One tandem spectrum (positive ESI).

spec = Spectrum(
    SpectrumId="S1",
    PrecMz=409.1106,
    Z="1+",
    peaks=[(409.111,100,"C17H22NaO10+ (precursor)"),(247.058,40,"C11H12NaO5+"),(185.042,71,"C6H10NaO5+")]
)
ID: Ion formula probably C17H22NaO10+. tR 233 s.

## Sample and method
Organism or sample type: Canistrum seidelianum
Mass spectrometer: Orbitrap Fusion
Study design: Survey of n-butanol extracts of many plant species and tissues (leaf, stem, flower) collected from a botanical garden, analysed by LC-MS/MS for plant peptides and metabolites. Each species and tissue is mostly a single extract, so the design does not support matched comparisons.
Material: leaf
Setting: botanical garden, adult live plants
Study: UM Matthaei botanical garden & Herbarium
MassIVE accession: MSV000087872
